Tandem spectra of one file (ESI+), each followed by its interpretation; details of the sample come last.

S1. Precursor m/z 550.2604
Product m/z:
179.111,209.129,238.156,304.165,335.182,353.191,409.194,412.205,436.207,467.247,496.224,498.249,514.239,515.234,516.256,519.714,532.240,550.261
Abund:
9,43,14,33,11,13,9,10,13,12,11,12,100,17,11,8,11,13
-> Losses from the precursor: 2 H2O to 514.239, 3 H2O to 496.224. RT 307 s.

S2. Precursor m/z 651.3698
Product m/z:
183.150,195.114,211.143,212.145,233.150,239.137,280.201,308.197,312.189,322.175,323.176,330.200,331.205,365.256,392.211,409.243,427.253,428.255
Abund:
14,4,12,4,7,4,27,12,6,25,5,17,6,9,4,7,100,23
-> No confident match or formula. RT 576 s.

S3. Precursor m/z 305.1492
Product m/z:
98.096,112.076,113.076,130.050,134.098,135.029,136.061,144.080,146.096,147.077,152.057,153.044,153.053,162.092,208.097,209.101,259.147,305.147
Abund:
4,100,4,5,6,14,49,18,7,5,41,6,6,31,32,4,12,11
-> Best ion formula, uncertain: C19H22NaO2+. This ion alone may not settle the call. Much of the strong signal is not assigned to this ion. RT 544 s.

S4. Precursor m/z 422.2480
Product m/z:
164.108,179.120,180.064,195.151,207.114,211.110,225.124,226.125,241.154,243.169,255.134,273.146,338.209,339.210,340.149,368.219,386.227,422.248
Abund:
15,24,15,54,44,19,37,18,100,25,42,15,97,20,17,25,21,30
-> Losses from the precursor: 2 H2O to 386.227, 3 H2O to 368.219. RT 147 s.

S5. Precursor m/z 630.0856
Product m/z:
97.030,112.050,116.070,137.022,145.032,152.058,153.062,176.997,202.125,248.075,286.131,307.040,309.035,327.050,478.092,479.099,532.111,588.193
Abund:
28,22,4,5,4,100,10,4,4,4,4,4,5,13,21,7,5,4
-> Best ion formula, uncertain: C18H26N5O16P2+. RT 1106 s.
Peaks:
97.030 = C5H5O2+
112.050 = C4H6N3O+
116.070 = C5H10NO2+
532.111 = C18H23N5O12P+ (H3PO4 lost)

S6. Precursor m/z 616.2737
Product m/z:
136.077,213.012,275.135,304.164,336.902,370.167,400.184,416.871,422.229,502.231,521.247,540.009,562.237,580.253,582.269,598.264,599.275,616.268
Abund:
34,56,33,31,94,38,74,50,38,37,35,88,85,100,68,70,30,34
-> Losses from the precursor: H2O to 598.264, 2 H2O to 580.253, 3 H2O to 562.237. RT 304 s.

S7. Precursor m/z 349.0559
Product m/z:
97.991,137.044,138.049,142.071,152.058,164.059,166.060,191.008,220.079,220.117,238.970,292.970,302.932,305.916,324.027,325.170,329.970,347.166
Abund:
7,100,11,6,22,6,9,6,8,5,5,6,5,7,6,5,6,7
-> Ranked ion formulas (unconfirmed): C10H14N4O8P+ (score 0.15, explains 64%). RT 1260 s.

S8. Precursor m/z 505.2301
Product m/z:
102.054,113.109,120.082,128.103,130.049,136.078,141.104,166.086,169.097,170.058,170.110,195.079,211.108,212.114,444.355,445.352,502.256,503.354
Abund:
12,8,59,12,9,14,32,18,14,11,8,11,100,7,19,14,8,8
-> Low-mass fragments fit 141.104 C7H13N2O+, 102.054 C4H8NO2+. RT 603 s.

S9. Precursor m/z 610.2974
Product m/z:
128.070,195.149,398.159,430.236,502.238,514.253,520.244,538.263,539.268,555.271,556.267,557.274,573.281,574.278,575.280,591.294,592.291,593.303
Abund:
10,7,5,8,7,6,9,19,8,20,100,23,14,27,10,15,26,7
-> Losses from the precursor: H2O to 592.291, 2 H2O to 574.278, 3 H2O to 556.267. Ranked ion formulas (unconfirmed): C27H49NO12P+ (score 0.08, explains 95%). RT 163 s.

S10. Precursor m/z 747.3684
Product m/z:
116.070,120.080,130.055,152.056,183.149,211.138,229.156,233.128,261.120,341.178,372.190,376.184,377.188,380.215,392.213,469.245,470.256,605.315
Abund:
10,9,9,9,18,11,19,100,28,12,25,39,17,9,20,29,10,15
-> Ion C39H51N6O9+, likely [M+H]+ of C39H50N6O9; structure open. Class: Polypeptides. RT 583 s.
Peaks:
116.070 = C5H10NO2+
120.080 = C8H10N+
183.149 = C10H19N2O+
211.138 = C6H19N4O4+
229.156 = C11H21N2O3+
233.128 = C13H17N2O2+

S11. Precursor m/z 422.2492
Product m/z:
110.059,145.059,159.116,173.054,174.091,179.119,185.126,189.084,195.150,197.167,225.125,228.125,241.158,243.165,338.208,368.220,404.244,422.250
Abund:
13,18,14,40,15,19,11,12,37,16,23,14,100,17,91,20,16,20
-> Losses from the precursor: 3 H2O to 368.220. Low-mass fragments fit 145.059 C5H9N2O3+. RT 207 s.

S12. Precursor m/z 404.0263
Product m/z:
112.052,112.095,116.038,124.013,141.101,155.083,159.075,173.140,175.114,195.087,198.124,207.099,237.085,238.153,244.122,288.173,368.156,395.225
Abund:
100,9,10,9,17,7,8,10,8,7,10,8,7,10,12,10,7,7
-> Best ion formula, uncertain: C9H16N3O11P2+. RT 332 s.
Candidates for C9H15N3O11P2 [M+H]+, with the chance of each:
Cytidine 5'-diphosphate, N=c1ccn(C2OC(COP(=O)(O)OP(=O)(O)O)C(O)C2O)c(O)n1, p=34%
something else, p=66%
Peaks:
124.013 = C4H2N3O2+
141.101 = C7H13N2O+
159.075 = C6H11N2O3+
207.099 = C7H15N2O5+

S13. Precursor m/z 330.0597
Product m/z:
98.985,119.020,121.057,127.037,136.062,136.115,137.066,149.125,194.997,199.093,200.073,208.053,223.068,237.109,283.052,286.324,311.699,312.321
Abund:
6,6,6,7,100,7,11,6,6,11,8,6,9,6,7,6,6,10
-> Best ion formula, uncertain: C10H13N5O6P+. RT 610 s.
Peaks:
194.997 = C7H4N2O3P+

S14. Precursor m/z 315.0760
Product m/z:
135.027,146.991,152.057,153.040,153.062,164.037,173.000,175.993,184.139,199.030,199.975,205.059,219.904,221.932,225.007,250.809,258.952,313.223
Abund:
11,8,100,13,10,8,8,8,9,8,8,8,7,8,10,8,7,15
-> Ranked ion formulas (unconfirmed): C11H15N4O5S+ (score 0.09, explains 65%). RT 1249 s.

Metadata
Organism listed for the study: Colostethus panamansis
Mass spectrometer: maXis
Medium: R2A broth
Extract: ethyl acetate
Setting: dorsal skin
Data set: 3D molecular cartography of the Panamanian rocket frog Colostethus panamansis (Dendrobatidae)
Keywords: Colostethus panamansis, 3D molecular cartography, skin-associated bacteria
